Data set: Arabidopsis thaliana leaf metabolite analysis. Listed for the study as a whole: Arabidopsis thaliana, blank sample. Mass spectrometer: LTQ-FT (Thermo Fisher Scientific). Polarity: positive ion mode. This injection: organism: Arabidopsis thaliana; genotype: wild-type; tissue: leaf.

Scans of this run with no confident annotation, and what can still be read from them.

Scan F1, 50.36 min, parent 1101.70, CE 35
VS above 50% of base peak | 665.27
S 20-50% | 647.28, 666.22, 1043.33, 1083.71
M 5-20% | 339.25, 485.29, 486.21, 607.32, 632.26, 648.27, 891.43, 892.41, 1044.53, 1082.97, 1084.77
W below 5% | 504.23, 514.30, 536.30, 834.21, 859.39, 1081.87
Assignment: Tentatively Aureobasidin A, CCC(C)C1NC(=O)C2CCCN2C(=O)C(Cc2ccccc2)N(C)C(=O)C(Cc2ccccc2)NC(=O)C(C(C)C)N(C)C(=O)C(C(C)CC)OC(=O)C(C(C)(C)O)N(C)C(=O)C(CC(C)C)NC(=O)C(C(C)C)N(C)C1=O or a related isomer (C60H92N8O11, [M+H]+). A better scan would help confirm this.
Chance of each structure for C60H92N8O11 [M+H]+: Aureobasidin A, CCC(C)C1NC(=O)C2CCCN2C(=O)C(Cc2ccccc2)N(C)C(=O)C(Cc2ccccc2)NC(=O)C(C(C)C)N(C)C(=O)C(C(C)CC)OC(=O)C(C(C)(C)O)N(C)C(=O)C(CC(C)C)NC(=O)C(C(C)C)N(C)C1=O 0.52; CCC(C)C1OC(=O)C(C(C)(C)O)N(C)C(=O)C(CC(C)C)NC(=O)C(C(C)C)N(C)C(=O)C(CC(C)C)NC(=O)C2CCCN2C(=O)C(Cc2ccccc2)N(C)C(=O)C(Cc2ccccc2)NC(=O)C(C(C)C)N(C)C1=O 0.04; other 0.44

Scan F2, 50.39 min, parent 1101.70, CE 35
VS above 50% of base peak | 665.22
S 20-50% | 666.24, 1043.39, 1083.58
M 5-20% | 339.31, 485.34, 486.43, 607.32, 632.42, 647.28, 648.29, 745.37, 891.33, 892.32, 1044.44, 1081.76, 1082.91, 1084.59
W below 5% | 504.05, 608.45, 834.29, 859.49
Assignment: Tentatively Aureobasidin A, CCC(C)C1NC(=O)C2CCCN2C(=O)C(Cc2ccccc2)N(C)C(=O)C(Cc2ccccc2)NC(=O)C(C(C)C)N(C)C(=O)C(C(C)CC)OC(=O)C(C(C)(C)O)N(C)C(=O)C(CC(C)C)NC(=O)C(C(C)C)N(C)C1=O or a related isomer (C60H92N8O11, [M+H]+). A better scan would help confirm this.
Chance of each structure for C60H92N8O11 [M+H]+: Aureobasidin A, CCC(C)C1NC(=O)C2CCCN2C(=O)C(Cc2ccccc2)N(C)C(=O)C(Cc2ccccc2)NC(=O)C(C(C)C)N(C)C(=O)C(C(C)CC)OC(=O)C(C(C)(C)O)N(C)C(=O)C(CC(C)C)NC(=O)C(C(C)C)N(C)C1=O 0.52; CCC(C)C1OC(=O)C(C(C)(C)O)N(C)C(=O)C(CC(C)C)NC(=O)C(C(C)C)N(C)C(=O)C(CC(C)C)NC(=O)C2CCCN2C(=O)C(Cc2ccccc2)N(C)C(=O)C(Cc2ccccc2)NC(=O)C(C(C)C)N(C)C1=O 0.04; other 0.44

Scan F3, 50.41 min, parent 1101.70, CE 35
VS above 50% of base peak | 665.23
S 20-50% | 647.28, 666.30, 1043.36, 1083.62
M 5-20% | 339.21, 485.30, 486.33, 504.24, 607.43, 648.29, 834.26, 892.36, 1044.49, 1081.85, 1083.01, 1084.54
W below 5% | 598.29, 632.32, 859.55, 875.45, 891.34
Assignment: Tentatively Aureobasidin A, CCC(C)C1NC(=O)C2CCCN2C(=O)C(Cc2ccccc2)N(C)C(=O)C(Cc2ccccc2)NC(=O)C(C(C)C)N(C)C(=O)C(C(C)CC)OC(=O)C(C(C)(C)O)N(C)C(=O)C(CC(C)C)NC(=O)C(C(C)C)N(C)C1=O or a related isomer (C60H92N8O11, [M+H]+).
Chance of each structure for C60H92N8O11 [M+H]+: Aureobasidin A, CCC(C)C1NC(=O)C2CCCN2C(=O)C(Cc2ccccc2)N(C)C(=O)C(Cc2ccccc2)NC(=O)C(C(C)C)N(C)C(=O)C(C(C)CC)OC(=O)C(C(C)(C)O)N(C)C(=O)C(CC(C)C)NC(=O)C(C(C)C)N(C)C1=O 0.56; other 0.44

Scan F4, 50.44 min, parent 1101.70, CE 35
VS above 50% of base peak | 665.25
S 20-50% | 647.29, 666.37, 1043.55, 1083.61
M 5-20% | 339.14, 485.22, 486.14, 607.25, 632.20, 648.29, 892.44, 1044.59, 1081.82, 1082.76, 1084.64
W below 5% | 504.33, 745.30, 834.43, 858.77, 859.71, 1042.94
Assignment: Tentatively Aureobasidin A, CCC(C)C1NC(=O)C2CCCN2C(=O)C(Cc2ccccc2)N(C)C(=O)C(Cc2ccccc2)NC(=O)C(C(C)C)N(C)C(=O)C(C(C)CC)OC(=O)C(C(C)(C)O)N(C)C(=O)C(CC(C)C)NC(=O)C(C(C)C)N(C)C1=O or a related isomer (C60H92N8O11, [M+H]+). A better scan would help confirm this.
Chance of each structure for C60H92N8O11 [M+H]+: Aureobasidin A, CCC(C)C1NC(=O)C2CCCN2C(=O)C(Cc2ccccc2)N(C)C(=O)C(Cc2ccccc2)NC(=O)C(C(C)C)N(C)C(=O)C(C(C)CC)OC(=O)C(C(C)(C)O)N(C)C(=O)C(CC(C)C)NC(=O)C(C(C)C)N(C)C1=O 0.52; CCC(C)C1OC(=O)C(C(C)(C)O)N(C)C(=O)C(CC(C)C)NC(=O)C(C(C)C)N(C)C(=O)C(CC(C)C)NC(=O)C2CCCN2C(=O)C(Cc2ccccc2)N(C)C(=O)C(Cc2ccccc2)NC(=O)C(C(C)C)N(C)C1=O 0.03; other 0.45

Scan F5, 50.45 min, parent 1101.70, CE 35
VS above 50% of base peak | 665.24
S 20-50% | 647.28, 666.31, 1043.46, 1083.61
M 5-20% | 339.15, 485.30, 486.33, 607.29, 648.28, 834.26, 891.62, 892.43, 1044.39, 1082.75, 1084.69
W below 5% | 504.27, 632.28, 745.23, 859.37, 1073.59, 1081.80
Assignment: Tentatively Aureobasidin A, CCC(C)C1NC(=O)C2CCCN2C(=O)C(Cc2ccccc2)N(C)C(=O)C(Cc2ccccc2)NC(=O)C(C(C)C)N(C)C(=O)C(C(C)CC)OC(=O)C(C(C)(C)O)N(C)C(=O)C(CC(C)C)NC(=O)C(C(C)C)N(C)C1=O or a related isomer (C60H92N8O11, [M+H]+). A better scan would help confirm this.
Chance of each structure for C60H92N8O11 [M+H]+: Aureobasidin A, CCC(C)C1NC(=O)C2CCCN2C(=O)C(Cc2ccccc2)N(C)C(=O)C(Cc2ccccc2)NC(=O)C(C(C)C)N(C)C(=O)C(C(C)CC)OC(=O)C(C(C)(C)O)N(C)C(=O)C(CC(C)C)NC(=O)C(C(C)C)N(C)C1=O 0.52; CCC(C)C1OC(=O)C(C(C)(C)O)N(C)C(=O)C(CC(C)C)NC(=O)C(C(C)C)N(C)C(=O)C(CC(C)C)NC(=O)C2CCCN2C(=O)C(Cc2ccccc2)N(C)C(=O)C(Cc2ccccc2)NC(=O)C(C(C)C)N(C)C1=O 0.04; other 0.44

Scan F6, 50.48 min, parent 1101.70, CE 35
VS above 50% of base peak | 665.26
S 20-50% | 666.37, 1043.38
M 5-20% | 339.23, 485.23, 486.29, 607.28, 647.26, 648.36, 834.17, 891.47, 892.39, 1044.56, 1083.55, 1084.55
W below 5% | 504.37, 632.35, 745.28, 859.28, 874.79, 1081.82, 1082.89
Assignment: Tentatively Aureobasidin A, CCC(C)C1NC(=O)C2CCCN2C(=O)C(Cc2ccccc2)N(C)C(=O)C(Cc2ccccc2)NC(=O)C(C(C)C)N(C)C(=O)C(C(C)CC)OC(=O)C(C(C)(C)O)N(C)C(=O)C(CC(C)C)NC(=O)C(C(C)C)N(C)C1=O or a related isomer (C60H92N8O11, [M+H]+). A better scan would help confirm this.
Chance of each structure for C60H92N8O11 [M+H]+: Aureobasidin A, CCC(C)C1NC(=O)C2CCCN2C(=O)C(Cc2ccccc2)N(C)C(=O)C(Cc2ccccc2)NC(=O)C(C(C)C)N(C)C(=O)C(C(C)CC)OC(=O)C(C(C)(C)O)N(C)C(=O)C(CC(C)C)NC(=O)C(C(C)C)N(C)C1=O 0.52; CCC(C)C1OC(=O)C(C(C)(C)O)N(C)C(=O)C(CC(C)C)NC(=O)C(C(C)C)N(C)C(=O)C(CC(C)C)NC(=O)C2CCCN2C(=O)C(Cc2ccccc2)N(C)C(=O)C(Cc2ccccc2)NC(=O)C(C(C)C)N(C)C1=O 0.03; other 0.45

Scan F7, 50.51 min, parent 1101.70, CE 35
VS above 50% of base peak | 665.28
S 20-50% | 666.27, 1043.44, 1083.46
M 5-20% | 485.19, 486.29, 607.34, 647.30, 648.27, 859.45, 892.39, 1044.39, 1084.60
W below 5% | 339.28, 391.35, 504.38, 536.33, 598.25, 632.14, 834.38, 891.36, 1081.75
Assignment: Tentatively Aureobasidin A, CCC(C)C1NC(=O)C2CCCN2C(=O)C(Cc2ccccc2)N(C)C(=O)C(Cc2ccccc2)NC(=O)C(C(C)C)N(C)C(=O)C(C(C)CC)OC(=O)C(C(C)(C)O)N(C)C(=O)C(CC(C)C)NC(=O)C(C(C)C)N(C)C1=O or a related isomer (C60H92N8O11, [M+H]+). A better scan would help confirm this.
Chance of each structure for C60H92N8O11 [M+H]+: Aureobasidin A, CCC(C)C1NC(=O)C2CCCN2C(=O)C(Cc2ccccc2)N(C)C(=O)C(Cc2ccccc2)NC(=O)C(C(C)C)N(C)C(=O)C(C(C)CC)OC(=O)C(C(C)(C)O)N(C)C(=O)C(CC(C)C)NC(=O)C(C(C)C)N(C)C1=O 0.52; CCC(C)C1OC(=O)C(C(C)(C)O)N(C)C(=O)C(CC(C)C)NC(=O)C(C(C)C)N(C)C(=O)C(CC(C)C)NC(=O)C2CCCN2C(=O)C(Cc2ccccc2)N(C)C(=O)C(Cc2ccccc2)NC(=O)C(C(C)C)N(C)C1=O 0.04; other 0.44

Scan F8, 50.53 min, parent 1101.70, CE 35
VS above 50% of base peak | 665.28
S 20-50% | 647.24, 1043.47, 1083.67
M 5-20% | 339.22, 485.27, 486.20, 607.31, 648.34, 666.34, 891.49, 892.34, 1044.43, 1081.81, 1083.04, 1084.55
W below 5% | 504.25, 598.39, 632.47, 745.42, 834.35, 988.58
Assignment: Tentatively Aureobasidin A, CCC(C)C1NC(=O)C2CCCN2C(=O)C(Cc2ccccc2)N(C)C(=O)C(Cc2ccccc2)NC(=O)C(C(C)C)N(C)C(=O)C(C(C)CC)OC(=O)C(C(C)(C)O)N(C)C(=O)C(CC(C)C)NC(=O)C(C(C)C)N(C)C1=O or a related isomer (C60H92N8O11, [M+H]+). A better scan would help confirm this.
Chance of each structure for C60H92N8O11 [M+H]+: Aureobasidin A, CCC(C)C1NC(=O)C2CCCN2C(=O)C(Cc2ccccc2)N(C)C(=O)C(Cc2ccccc2)NC(=O)C(C(C)C)N(C)C(=O)C(C(C)CC)OC(=O)C(C(C)(C)O)N(C)C(=O)C(CC(C)C)NC(=O)C(C(C)C)N(C)C1=O 0.52; CCC(C)C1OC(=O)C(C(C)(C)O)N(C)C(=O)C(CC(C)C)NC(=O)C(C(C)C)N(C)C(=O)C(CC(C)C)NC(=O)C2CCCN2C(=O)C(Cc2ccccc2)N(C)C(=O)C(Cc2ccccc2)NC(=O)C(C(C)C)N(C)C1=O 0.04; other 0.44

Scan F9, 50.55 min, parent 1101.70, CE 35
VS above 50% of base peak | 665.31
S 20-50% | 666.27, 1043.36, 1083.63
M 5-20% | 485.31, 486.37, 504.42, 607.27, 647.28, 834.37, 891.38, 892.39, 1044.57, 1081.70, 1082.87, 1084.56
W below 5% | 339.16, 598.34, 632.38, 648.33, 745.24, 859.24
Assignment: Tentatively Aureobasidin A, CCC(C)C1NC(=O)C2CCCN2C(=O)C(Cc2ccccc2)N(C)C(=O)C(Cc2ccccc2)NC(=O)C(C(C)C)N(C)C(=O)C(C(C)CC)OC(=O)C(C(C)(C)O)N(C)C(=O)C(CC(C)C)NC(=O)C(C(C)C)N(C)C1=O or a related isomer (C60H92N8O11, [M+H]+).
Chance of each structure for C60H92N8O11 [M+H]+: Aureobasidin A, CCC(C)C1NC(=O)C2CCCN2C(=O)C(Cc2ccccc2)N(C)C(=O)C(Cc2ccccc2)NC(=O)C(C(C)C)N(C)C(=O)C(C(C)CC)OC(=O)C(C(C)(C)O)N(C)C(=O)C(CC(C)C)NC(=O)C(C(C)C)N(C)C1=O 0.56; other 0.44

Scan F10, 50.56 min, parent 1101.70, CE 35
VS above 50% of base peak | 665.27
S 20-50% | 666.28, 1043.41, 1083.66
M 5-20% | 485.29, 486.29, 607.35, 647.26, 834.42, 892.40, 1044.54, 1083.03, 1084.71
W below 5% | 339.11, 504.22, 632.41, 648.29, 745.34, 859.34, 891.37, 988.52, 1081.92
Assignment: Tentatively Aureobasidin A, CCC(C)C1NC(=O)C2CCCN2C(=O)C(Cc2ccccc2)N(C)C(=O)C(Cc2ccccc2)NC(=O)C(C(C)C)N(C)C(=O)C(C(C)CC)OC(=O)C(C(C)(C)O)N(C)C(=O)C(CC(C)C)NC(=O)C(C(C)C)N(C)C1=O or a related isomer (C60H92N8O11, [M+H]+). A better scan would help confirm this.
Chance of each structure for C60H92N8O11 [M+H]+: Aureobasidin A, CCC(C)C1NC(=O)C2CCCN2C(=O)C(Cc2ccccc2)N(C)C(=O)C(Cc2ccccc2)NC(=O)C(C(C)C)N(C)C(=O)C(C(C)CC)OC(=O)C(C(C)(C)O)N(C)C(=O)C(CC(C)C)NC(=O)C(C(C)C)N(C)C1=O 0.52; CCC(C)C1OC(=O)C(C(C)(C)O)N(C)C(=O)C(CC(C)C)NC(=O)C(C(C)C)N(C)C(=O)C(CC(C)C)NC(=O)C2CCCN2C(=O)C(Cc2ccccc2)N(C)C(=O)C(Cc2ccccc2)NC(=O)C(C(C)C)N(C)C1=O 0.04; other 0.44

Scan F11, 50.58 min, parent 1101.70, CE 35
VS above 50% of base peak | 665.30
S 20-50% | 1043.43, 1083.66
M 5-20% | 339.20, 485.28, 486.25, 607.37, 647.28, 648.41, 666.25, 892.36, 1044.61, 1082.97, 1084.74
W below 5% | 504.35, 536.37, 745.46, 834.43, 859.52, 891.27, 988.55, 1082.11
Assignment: Tentatively Aureobasidin A, CCC(C)C1NC(=O)C2CCCN2C(=O)C(Cc2ccccc2)N(C)C(=O)C(Cc2ccccc2)NC(=O)C(C(C)C)N(C)C(=O)C(C(C)CC)OC(=O)C(C(C)(C)O)N(C)C(=O)C(CC(C)C)NC(=O)C(C(C)C)N(C)C1=O or a related isomer (C60H92N8O11, [M+H]+). A better scan would help confirm this.
Chance of each structure for C60H92N8O11 [M+H]+: Aureobasidin A, CCC(C)C1NC(=O)C2CCCN2C(=O)C(Cc2ccccc2)N(C)C(=O)C(Cc2ccccc2)NC(=O)C(C(C)C)N(C)C(=O)C(C(C)CC)OC(=O)C(C(C)(C)O)N(C)C(=O)C(CC(C)C)NC(=O)C(C(C)C)N(C)C1=O 0.52; CCC(C)C1OC(=O)C(C(C)(C)O)N(C)C(=O)C(CC(C)C)NC(=O)C(C(C)C)N(C)C(=O)C(CC(C)C)NC(=O)C2CCCN2C(=O)C(Cc2ccccc2)N(C)C(=O)C(Cc2ccccc2)NC(=O)C(C(C)C)N(C)C1=O 0.03; other 0.45

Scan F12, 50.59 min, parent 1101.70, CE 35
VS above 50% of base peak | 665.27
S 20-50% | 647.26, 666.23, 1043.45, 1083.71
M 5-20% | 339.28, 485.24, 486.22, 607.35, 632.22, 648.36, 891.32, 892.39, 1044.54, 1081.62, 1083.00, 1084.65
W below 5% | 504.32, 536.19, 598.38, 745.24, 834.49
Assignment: Tentatively Aureobasidin A, CCC(C)C1NC(=O)C2CCCN2C(=O)C(Cc2ccccc2)N(C)C(=O)C(Cc2ccccc2)NC(=O)C(C(C)C)N(C)C(=O)C(C(C)CC)OC(=O)C(C(C)(C)O)N(C)C(=O)C(CC(C)C)NC(=O)C(C(C)C)N(C)C1=O or a related isomer (C60H92N8O11, [M+H]+). A better scan would help confirm this.
Chance of each structure for C60H92N8O11 [M+H]+: Aureobasidin A, CCC(C)C1NC(=O)C2CCCN2C(=O)C(Cc2ccccc2)N(C)C(=O)C(Cc2ccccc2)NC(=O)C(C(C)C)N(C)C(=O)C(C(C)CC)OC(=O)C(C(C)(C)O)N(C)C(=O)C(CC(C)C)NC(=O)C(C(C)C)N(C)C1=O 0.52; CCC(C)C1OC(=O)C(C(C)(C)O)N(C)C(=O)C(CC(C)C)NC(=O)C(C(C)C)N(C)C(=O)C(CC(C)C)NC(=O)C2CCCN2C(=O)C(Cc2ccccc2)N(C)C(=O)C(Cc2ccccc2)NC(=O)C(C(C)C)N(C)C1=O 0.04; other 0.44

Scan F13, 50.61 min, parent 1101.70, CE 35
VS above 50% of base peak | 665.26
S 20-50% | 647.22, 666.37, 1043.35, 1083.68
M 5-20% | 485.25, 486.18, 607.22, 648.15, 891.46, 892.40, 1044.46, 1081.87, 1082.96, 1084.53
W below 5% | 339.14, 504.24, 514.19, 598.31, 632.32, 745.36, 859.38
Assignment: Tentatively Aureobasidin A, CCC(C)C1NC(=O)C2CCCN2C(=O)C(Cc2ccccc2)N(C)C(=O)C(Cc2ccccc2)NC(=O)C(C(C)C)N(C)C(=O)C(C(C)CC)OC(=O)C(C(C)(C)O)N(C)C(=O)C(CC(C)C)NC(=O)C(C(C)C)N(C)C1=O or a related isomer (C60H92N8O11, [M+H]+). A better scan would help confirm this.
Chance of each structure for C60H92N8O11 [M+H]+: Aureobasidin A, CCC(C)C1NC(=O)C2CCCN2C(=O)C(Cc2ccccc2)N(C)C(=O)C(Cc2ccccc2)NC(=O)C(C(C)C)N(C)C(=O)C(C(C)CC)OC(=O)C(C(C)(C)O)N(C)C(=O)C(CC(C)C)NC(=O)C(C(C)C)N(C)C1=O 0.52; CCC(C)C1OC(=O)C(C(C)(C)O)N(C)C(=O)C(CC(C)C)NC(=O)C(C(C)C)N(C)C(=O)C(CC(C)C)NC(=O)C2CCCN2C(=O)C(Cc2ccccc2)N(C)C(=O)C(Cc2ccccc2)NC(=O)C(C(C)C)N(C)C1=O 0.03; other 0.45

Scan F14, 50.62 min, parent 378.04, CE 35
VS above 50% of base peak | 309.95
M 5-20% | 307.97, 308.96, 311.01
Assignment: Likely inorganic or metal-containing ion.

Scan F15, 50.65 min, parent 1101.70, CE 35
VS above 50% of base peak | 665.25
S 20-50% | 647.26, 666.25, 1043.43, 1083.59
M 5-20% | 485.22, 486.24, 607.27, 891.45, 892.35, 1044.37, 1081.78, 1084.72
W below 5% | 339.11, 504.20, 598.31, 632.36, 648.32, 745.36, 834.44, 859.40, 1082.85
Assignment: Tentatively Aureobasidin A, CCC(C)C1NC(=O)C2CCCN2C(=O)C(Cc2ccccc2)N(C)C(=O)C(Cc2ccccc2)NC(=O)C(C(C)C)N(C)C(=O)C(C(C)CC)OC(=O)C(C(C)(C)O)N(C)C(=O)C(CC(C)C)NC(=O)C(C(C)C)N(C)C1=O or a related isomer (C60H92N8O11, [M+H]+). A better scan would help confirm this.
Chance of each structure for C60H92N8O11 [M+H]+: Aureobasidin A, CCC(C)C1NC(=O)C2CCCN2C(=O)C(Cc2ccccc2)N(C)C(=O)C(Cc2ccccc2)NC(=O)C(C(C)C)N(C)C(=O)C(C(C)CC)OC(=O)C(C(C)(C)O)N(C)C(=O)C(CC(C)C)NC(=O)C(C(C)C)N(C)C1=O 0.52; CCC(C)C1OC(=O)C(C(C)(C)O)N(C)C(=O)C(CC(C)C)NC(=O)C(C(C)C)N(C)C(=O)C(CC(C)C)NC(=O)C2CCCN2C(=O)C(Cc2ccccc2)N(C)C(=O)C(Cc2ccccc2)NC(=O)C(C(C)C)N(C)C1=O 0.03; other 0.45

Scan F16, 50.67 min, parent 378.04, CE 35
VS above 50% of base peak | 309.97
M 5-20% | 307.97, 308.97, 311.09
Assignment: Likely inorganic or metal-containing ion.

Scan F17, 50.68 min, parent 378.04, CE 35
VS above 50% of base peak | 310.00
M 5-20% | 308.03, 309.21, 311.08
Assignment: Likely inorganic or metal-containing ion. A better scan would help confirm this.

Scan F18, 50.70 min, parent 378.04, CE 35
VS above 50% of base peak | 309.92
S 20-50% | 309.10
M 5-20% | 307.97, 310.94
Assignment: Likely inorganic or metal-containing ion.

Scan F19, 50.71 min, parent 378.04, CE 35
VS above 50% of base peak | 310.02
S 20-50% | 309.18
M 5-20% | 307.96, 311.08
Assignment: Likely inorganic or metal-containing ion. A better scan would help confirm this.

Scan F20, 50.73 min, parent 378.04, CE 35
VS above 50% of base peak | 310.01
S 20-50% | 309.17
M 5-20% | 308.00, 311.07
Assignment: Likely inorganic or metal-containing ion. A better scan would help confirm this.

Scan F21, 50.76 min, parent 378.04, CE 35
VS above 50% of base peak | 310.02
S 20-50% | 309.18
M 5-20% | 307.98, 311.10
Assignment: Likely inorganic or metal-containing ion. A better scan would help confirm this.

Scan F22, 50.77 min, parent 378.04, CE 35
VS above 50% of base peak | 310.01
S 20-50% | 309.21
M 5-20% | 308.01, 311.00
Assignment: Likely inorganic or metal-containing ion. A better scan would help confirm this.
